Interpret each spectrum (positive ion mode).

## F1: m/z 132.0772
43.028:541
44.048:999 C2H6N+ (C2H4N2O2 lost)
59.951:100
61.091:90
62.931:872
92.027:117
Assignment: Ion formula probably C4H10N3O2+. Another ion of the same compound would help confirm this. Confidence 0.67. Retention time: 105 s.

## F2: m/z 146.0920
44.050:999 C2H6N+
68.966:98
70.063:53
77.038:59
101.034:65 C3H5N2O2+ (C2H7N lost)
117.864:62
Assignment: C5H12N3O2+; most likely C5H11N3O2 as [M+H]+. No structure assigned. Confidence 0.90. Retention time: 108 s.

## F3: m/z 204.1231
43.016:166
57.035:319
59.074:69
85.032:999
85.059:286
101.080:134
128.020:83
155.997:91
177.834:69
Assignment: Ion formula C9H18NO4+; adduct and structure open. Some main peaks are unassigned, so the spectrum may be mixed. Retention time: 109 s.

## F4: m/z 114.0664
43.030:183
44.050:999 C2H6N+ (C2H2N2O lost)
114.065:43 C4H8N3O+ precursor
Assignment: Tentatively Creatinine, CN1CC(=O)NC1=N (C4H7N3O, [M+H]+). Confidence 0.65. Retention time: 111 s.
Structure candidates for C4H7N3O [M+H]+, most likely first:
  Creatinine, CN1CC(=O)NC1=N, p=0.65
  something else, p=0.35

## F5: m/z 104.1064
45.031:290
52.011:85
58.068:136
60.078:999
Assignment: Ion formula C5H14NO+; adduct and structure open. Some main peaks are unassigned, so the spectrum may be mixed. Retention time: 111 s.

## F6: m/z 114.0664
42.034:157 C2H4N+ (C2H4N2O lost)
42.060:48
43.028:467
44.048:999 C2H6N+ (C2H2N2O lost)
68.990:35
105.054:35
Assignment: [M+H]+ of C4H7N3O; a weak lead is Creatinine, CN1CC(=O)NC1=N or something close to it. Confidence 0.69. Retention time: 118 s.
Structure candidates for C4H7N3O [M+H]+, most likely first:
  Creatinine, CN1CC(=O)NC1=N, p=0.35
  something else, p=0.65

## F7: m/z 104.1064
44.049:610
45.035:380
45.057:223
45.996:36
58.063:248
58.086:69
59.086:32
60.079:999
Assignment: Ion formula probably C5H14NO+. This scan alone may not settle the call. Some main peaks are unassigned, so the spectrum may be mixed. Retention time: 119 s.

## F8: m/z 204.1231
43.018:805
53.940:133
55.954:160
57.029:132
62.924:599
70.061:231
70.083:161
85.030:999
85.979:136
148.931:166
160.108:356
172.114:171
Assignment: Ion formula C9H18NO4+; adduct and structure open. Retention time: 120 s.

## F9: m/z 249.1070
51.944:76
82.901:80
92.950:69
136.051:999
136.086:257 C7H10N3+
136.157:70
172.838:99
236.879:99
Assignment: Tentatively Creatinine, CN1CC(=O)NC1=N (C4H7N3O, [2M+Na]+). Another ion of the same compound would help confirm this. Confidence 0.66. Retention time: 122 s.

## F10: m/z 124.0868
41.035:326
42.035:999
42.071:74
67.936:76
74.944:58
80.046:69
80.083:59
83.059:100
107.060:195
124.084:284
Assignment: Ion formula C6H10N3+; adduct and structure open. This scan alone may not settle the call. Retention time: 125 s.

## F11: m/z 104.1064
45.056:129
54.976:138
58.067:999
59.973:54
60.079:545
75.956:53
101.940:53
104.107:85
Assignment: Ion formula C5H14NO+; adduct and structure open. Some main peaks are unassigned, so the spectrum may be mixed. Retention time: 128 s.

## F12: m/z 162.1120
43.017:999 C2H3O+
43.044:70
57.036:76
59.069:145
59.902:51
60.079:480
77.082:50
85.027:413 C4H5O2+ (C3H11NO lost)
90.080:146
102.091:660 C5H12NO+ (C2H4O2 lost)
103.049:163
103.097:59
Assignment: Ion formula C7H16NO3+; adduct and structure open. This scan alone may not settle the call. Confidence 0.98. Retention time: 128 s.

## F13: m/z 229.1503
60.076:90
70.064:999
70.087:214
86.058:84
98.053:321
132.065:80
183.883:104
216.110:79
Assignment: No confident formula. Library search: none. Retention time: 129 s.

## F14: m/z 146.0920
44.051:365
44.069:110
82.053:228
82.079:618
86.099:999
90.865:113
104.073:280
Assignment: Ion formula C5H12N3O2+; adduct and structure open. This scan alone may not settle the call. Some main peaks are unassigned, so the spectrum may be mixed. Retention time: 131 s.

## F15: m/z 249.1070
45.899:104
72.908:85
76.911:82
104.066:105
124.070:87
136.050:999 C6H6N3O+
136.086:256 C7H10N3+
155.008:92
199.874:80
Assignment: Ion formula probably C8H14N6NaO2+. Another ion of the same compound would help confirm this. Confidence 0.54. Retention time: 131 s.

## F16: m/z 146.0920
44.050:999 C2H6N+
44.955:46
64.897:46
82.068:73
87.059:41
100.072:120
109.126:43
111.139:46
119.077:46
123.997:50
Assignment: C5H12N3O2+; most likely C5H11N3O2 as [M+H]+. No structure assigned. Confidence 0.88. Retention time: 146 s.
Structure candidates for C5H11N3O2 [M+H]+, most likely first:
  FIBRIN, CNC(=O)CNC(=O)CN, p=0.21
  something else, p=0.79

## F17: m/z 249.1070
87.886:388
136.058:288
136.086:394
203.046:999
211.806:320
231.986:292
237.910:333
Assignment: Ion formula probably C8H14N6NaO2+. Another ion of the same compound would help confirm this. Some main peaks are unassigned, so the spectrum may be mixed. Retention time: 146 s.

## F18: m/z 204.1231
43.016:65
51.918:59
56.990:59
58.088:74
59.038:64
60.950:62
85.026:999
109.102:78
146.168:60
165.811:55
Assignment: Ion formula probably C9H18NO4+. Some main peaks are unassigned, so the spectrum may be mixed. Retention time: 152 s.

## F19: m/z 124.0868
42.033:999 C2H4N+ (C4H6N2 lost)
42.049:276
80.020:113
124.087:207 C6H10N3+ precursor
Assignment: C6H10N3+; most likely C6H9N3 as [M+H]+. No structure assigned. Confidence 0.82. Retention time: 156 s.
Structure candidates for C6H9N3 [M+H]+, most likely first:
  benzene-1,3,5-triamine, Nc1cc(N)cc(N)c1, p=0.28
  3,3'-Iminobispropanenitrile, N#CCCNCCC#N, p=0.06
  benzene-1,2,4-triamine, Nc1ccc(N)c(N)c1, p=0.05
  something else, p=0.61

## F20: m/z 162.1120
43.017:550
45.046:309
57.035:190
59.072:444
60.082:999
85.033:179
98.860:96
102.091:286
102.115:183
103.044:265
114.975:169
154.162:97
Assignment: Ion formula C7H16NO3+; adduct and structure open. Some main peaks are unassigned, so the spectrum may be mixed. Retention time: 164 s.

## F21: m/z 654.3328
89.058:35
310.271:33
337.042:37
525.182:101 C25H35O8P2+
580.246:51
581.241:999 C29H43O8P2+ (C4H11N lost)
581.390:44
582.247:67
637.305:886 C33H51O8P2+ (NH3 lost)
637.499:33
638.324:32
Assignment: Ion formula probably C33H54NO8P2+. Confidence 0.58. Retention time: 166 s.
Structure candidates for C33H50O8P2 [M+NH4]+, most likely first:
  CC(C)(C)c1ccc(OP2(=O)OCC3(CO2)COP(=O)(Oc2ccc(C(C)(C)C)cc2C(C)(C)C)OC3)c(C(C)(C)C)c1, p=0.33
  something else, p=0.67

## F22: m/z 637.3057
117.090:104 C6H13O2+
169.121:35
188.161:64
255.162:56
502.929:32
522.136:35
525.193:114
581.242:999 C29H43O8P2+ (C4H8 lost)
581.405:50
581.486:32
581.555:34
Assignment: Ion formula probably C33H51O8P2+. Another ion of the same compound would help confirm this. Confidence 0.57. Retention time: 166 s.

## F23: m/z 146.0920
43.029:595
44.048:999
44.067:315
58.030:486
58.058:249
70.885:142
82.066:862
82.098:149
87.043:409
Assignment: By mass alone: 87.043 C4H7O2+, 58.030 C2H4NO+. No confident formula. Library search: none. Retention time: 174 s.

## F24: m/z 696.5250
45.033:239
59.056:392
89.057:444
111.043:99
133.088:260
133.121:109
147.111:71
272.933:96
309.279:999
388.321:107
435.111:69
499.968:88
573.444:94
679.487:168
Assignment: By mass alone: 147.111 C6H15N2O2+, 133.121 C7H17O2+, 45.033 C2H5O+. No confident formula. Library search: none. Retention time: 174 s.

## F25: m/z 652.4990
45.031:135
89.061:100
133.080:51
291.262:31
309.277:999 C20H37O2+
309.359:56
310.284:83
335.297:30
520.784:56
529.444:39
608.149:42
Assignment: Ion formula probably C34H70NO10+. Confidence 0.58. Retention time: 179 s.
Structure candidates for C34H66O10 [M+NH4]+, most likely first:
  CCCCCCCCC=CCCCCCCCC(=O)OCCOCCOCCOCCOCCOCCOCCOCCO, p=0.10
  something else, p=0.90

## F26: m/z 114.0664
43.029:166
43.051:43
44.049:999 C2H6N+ (C2H2N2O lost)
44.068:171
86.066:58
Assignment: Tentatively Creatinine, CN1CC(=O)NC1=N (C4H7N3O, [M+H]+). This scan alone may not settle the call. Confidence 0.54. Retention time: 183 s.
Structure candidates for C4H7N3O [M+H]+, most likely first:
  Creatinine, CN1CC(=O)NC1=N, p=0.54
  Cc1[nH]c(N)nc1O (in silico), p=0.08
  something else, p=0.38

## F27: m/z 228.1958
41.038:257 C3H5+
55.055:999 C4H7+
67.057:308
69.070:214 C5H9+
81.071:339
83.087:450 C6H11+
83.115:134
93.068:203
95.085:656 C7H11+
95.115:148
105.071:123
109.100:291 C8H13+
123.118:190
131.079:97
Assignment: Ion formula C13H26NO2+; adduct and structure open. This scan alone may not settle the call. Confidence 0.92. Retention time: 185 s.

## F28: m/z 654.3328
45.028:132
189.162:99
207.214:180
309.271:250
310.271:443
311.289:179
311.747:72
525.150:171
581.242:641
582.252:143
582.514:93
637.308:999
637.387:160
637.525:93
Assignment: Ion formula probably C33H54NO8P2+. This spectrum alone may not be enough to confirm it. Retention time: 188 s.

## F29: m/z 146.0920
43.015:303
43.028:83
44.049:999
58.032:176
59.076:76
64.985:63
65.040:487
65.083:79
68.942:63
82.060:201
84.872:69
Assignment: Ion formula probably C5H12N3O2+. Retention time: 189 s.

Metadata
Preparation in this study: Urine frozen at -80 C; analysed by Q-TOF LC-MS/MS in positive mode; pooled group samples injected at two volumes.
Run details: run type: pooled QC; method: Q-TOF LC-MS/MS positive mode
Dataset: Metabolomics Workbench ST000329 - GNPS - Minimal change disease and focal segmental sclerosis in urine
Keywords: Metabolomics Workbench, ST000329, Metabolomics
Repository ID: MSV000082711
